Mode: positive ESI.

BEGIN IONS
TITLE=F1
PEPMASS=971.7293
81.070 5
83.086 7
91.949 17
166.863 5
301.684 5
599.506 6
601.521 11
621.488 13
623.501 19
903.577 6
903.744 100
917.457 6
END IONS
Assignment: Ion formula probably C60H100NaO8+. Another ion of the same compound would help confirm this. Estimated probability 0.51. Observed at 1225 s. Collision energy 27.5.

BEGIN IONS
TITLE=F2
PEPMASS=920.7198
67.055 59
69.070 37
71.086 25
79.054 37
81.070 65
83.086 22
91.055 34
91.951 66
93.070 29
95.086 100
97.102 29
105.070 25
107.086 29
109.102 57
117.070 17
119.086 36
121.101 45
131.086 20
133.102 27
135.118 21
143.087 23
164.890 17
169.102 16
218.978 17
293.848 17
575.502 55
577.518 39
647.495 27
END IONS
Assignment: Low-mass fragments fit 121.101 C9H13+, 119.086 C9H11+, 109.102 C8H13+, 95.086 C7H11+, 81.070 C6H9+, 79.054 C6H7+, 69.070 C5H9+, 67.055 C5H7+. The spectrum may be mixed. Observed at 1225 s. Collision energy 27.5.

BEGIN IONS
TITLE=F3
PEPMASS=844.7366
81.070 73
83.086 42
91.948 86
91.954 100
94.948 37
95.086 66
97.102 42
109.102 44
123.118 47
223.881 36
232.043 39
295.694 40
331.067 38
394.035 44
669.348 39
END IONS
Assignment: The ion is C53H98NO6+. This scan alone may not settle the call. Much of the strong signal is not assigned to this ion. Observed at 1229 s. Collision energy 27.5.

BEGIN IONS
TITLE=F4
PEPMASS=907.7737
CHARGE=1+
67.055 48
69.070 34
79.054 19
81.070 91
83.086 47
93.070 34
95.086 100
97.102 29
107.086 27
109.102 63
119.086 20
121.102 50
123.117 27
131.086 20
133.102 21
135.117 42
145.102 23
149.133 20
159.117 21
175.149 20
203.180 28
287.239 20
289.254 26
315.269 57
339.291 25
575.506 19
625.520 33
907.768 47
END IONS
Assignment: Ion formula probably C59H103O6+. Observed at 1231 s. Collision energy 27.5.

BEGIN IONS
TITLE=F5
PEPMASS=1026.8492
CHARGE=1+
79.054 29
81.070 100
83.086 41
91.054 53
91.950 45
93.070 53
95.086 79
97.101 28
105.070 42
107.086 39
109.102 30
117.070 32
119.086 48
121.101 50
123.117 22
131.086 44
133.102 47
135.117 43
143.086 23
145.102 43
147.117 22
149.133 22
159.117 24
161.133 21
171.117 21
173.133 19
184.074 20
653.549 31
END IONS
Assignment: Fragment formulas: 95.086 C7H11+, 93.070 C7H9+, 81.070 C6H9+. Ion C67H112NO6+, likely [M+NH4]+ of C67H108O6; structure open. Estimated probability 0.76. Observed at 1231 s. Collision energy 27.5.

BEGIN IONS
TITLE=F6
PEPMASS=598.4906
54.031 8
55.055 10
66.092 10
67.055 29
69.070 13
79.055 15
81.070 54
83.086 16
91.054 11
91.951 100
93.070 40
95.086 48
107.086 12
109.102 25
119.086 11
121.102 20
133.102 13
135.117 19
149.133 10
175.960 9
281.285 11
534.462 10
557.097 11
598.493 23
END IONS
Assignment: The ion is C39H65O4+. Class: Glycerolipids. What was isolated is the M+1 isotope of that ion. Estimated probability 0.93. Observed at 1232 s. Collision energy 27.5.

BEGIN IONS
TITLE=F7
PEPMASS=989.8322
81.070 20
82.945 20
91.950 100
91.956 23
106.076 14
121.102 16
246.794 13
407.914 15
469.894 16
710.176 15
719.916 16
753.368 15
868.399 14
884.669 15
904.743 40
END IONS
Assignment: Ion formula probably C63H109N2O6+. Another ion of the same compound would help confirm this. Much of the strong signal is not assigned to this ion. Observed at 1234 s. Collision energy 27.5.

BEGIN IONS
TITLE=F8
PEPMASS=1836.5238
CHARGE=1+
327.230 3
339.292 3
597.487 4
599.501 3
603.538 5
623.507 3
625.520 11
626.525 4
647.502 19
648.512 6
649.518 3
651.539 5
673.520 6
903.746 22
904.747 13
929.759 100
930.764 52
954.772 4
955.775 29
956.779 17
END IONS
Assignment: Ion formula probably C118H204NaO12+. Another ion of the same compound would help confirm this. Much of the strong signal is not assigned to this ion. Observed at 1237 s. Collision energy 27.5.

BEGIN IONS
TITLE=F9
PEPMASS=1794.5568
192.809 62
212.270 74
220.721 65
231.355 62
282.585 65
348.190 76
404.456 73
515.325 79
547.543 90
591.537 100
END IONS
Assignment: Ion formula probably C116H209O12+. Another ion of the same compound would help confirm this. Much of the strong signal is not assigned to this ion. Observed at 1243 s. Collision energy 27.5.

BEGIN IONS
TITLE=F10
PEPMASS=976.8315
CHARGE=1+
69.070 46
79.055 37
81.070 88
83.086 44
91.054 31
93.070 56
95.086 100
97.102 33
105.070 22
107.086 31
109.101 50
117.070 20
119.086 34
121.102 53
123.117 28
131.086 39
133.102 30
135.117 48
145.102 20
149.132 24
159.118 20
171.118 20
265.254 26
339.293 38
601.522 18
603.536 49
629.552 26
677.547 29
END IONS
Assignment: Ion formula probably C63H108NO6+. What was isolated is the M+2 isotope of that ion. Estimated probability 0.75. Observed at 1245 s. Collision energy 27.5.

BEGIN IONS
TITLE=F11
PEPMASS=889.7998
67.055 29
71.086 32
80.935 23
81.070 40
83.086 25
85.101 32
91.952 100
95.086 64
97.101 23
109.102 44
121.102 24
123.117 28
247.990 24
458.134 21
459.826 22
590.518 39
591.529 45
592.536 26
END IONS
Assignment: Ion formula probably C55H105N2O6+. Another ion of the same compound would help confirm this. Estimated probability 0.75. Observed at 1246 s. Collision energy 27.5.

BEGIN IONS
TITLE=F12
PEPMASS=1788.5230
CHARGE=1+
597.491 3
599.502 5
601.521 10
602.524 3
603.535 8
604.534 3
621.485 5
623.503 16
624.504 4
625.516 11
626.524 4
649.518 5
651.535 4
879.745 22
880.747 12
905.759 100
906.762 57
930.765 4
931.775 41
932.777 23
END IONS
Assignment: The ion is C114H204NaO12+. Another ion of the same compound would help confirm this. Much of the strong signal is not assigned to this ion. Observed at 1250 s. Collision energy 27.5.

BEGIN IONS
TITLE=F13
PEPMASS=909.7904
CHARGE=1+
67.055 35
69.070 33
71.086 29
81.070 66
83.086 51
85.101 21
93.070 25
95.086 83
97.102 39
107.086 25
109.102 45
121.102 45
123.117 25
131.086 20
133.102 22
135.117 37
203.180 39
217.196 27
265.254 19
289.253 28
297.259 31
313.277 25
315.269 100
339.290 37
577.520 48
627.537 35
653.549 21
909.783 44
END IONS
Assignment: Ion C59H105O6+, likely [M+H]+ of C59H104O6; structure open. Estimated probability 0.80. Observed at 1254 s. Collision energy 27.5.

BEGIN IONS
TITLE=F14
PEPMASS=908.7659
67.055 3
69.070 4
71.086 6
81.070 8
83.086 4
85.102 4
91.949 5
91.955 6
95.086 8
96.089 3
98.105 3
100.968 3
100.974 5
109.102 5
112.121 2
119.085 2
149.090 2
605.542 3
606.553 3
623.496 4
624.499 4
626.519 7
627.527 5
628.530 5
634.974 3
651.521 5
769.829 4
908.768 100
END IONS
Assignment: Peaks explained: 628.530 C40H70NO4+, 626.519 C40H68NO4+, 109.102 C8H13+, 95.086 C7H11+, 81.070 C6H9+, 71.086 C5H11+. Ion formula probably C58H102NO6+. Estimated probability 0.58. Observed at 1255 s. Collision energy 27.5.

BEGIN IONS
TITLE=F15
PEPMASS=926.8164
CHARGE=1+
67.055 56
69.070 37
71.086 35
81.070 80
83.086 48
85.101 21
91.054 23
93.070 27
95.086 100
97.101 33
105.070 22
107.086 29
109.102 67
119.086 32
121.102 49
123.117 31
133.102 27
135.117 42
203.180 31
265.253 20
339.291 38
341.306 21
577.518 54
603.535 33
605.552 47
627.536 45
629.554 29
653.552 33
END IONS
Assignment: Ion formula probably C59H106NO6+. Observed at 1258 s. Collision energy 27.5.

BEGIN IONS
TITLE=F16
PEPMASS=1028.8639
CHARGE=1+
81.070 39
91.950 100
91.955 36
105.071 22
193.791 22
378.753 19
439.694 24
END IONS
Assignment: Ion formula probably C67H114NO6+. Much of the strong signal is not assigned to this ion. Observed at 1259 s. Collision energy 27.5.

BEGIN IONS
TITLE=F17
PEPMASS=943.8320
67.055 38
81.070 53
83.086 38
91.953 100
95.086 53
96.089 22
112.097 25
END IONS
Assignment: Low-mass fragments fit 95.086 C7H11+, 83.086 C6H11+, 81.070 C6H9+, 67.055 C5H7+. Observed at 1259 s. Collision energy 27.5.

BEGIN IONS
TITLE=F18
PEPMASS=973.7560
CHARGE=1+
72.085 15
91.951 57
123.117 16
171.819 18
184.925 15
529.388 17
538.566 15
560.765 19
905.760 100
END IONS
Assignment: Ion formula probably C61H106KO6+. Another ion of the same compound would help confirm this. Observed at 1259 s. Collision energy 27.5.

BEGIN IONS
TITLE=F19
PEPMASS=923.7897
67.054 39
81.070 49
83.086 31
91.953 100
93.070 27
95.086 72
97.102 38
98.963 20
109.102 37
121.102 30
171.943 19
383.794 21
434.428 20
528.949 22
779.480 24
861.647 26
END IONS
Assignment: The ion is C59H104NO6+. What was isolated is the M+1 isotope of that ion. Estimated probability 0.92. Observed at 1259 s. Collision energy 27.5.

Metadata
Sample origin: Mus musculus
Mass spectrometer: Thermo Q Exactive Orbitrap
Run details: medium: control diet; material: blood plasma; treatment: dimethyl fumarate; sample source: Plasma; diet: ctrl; chromatography: Reversed phase; Thermo Acclaim C30 (150 x 2.1mm,3um)
Data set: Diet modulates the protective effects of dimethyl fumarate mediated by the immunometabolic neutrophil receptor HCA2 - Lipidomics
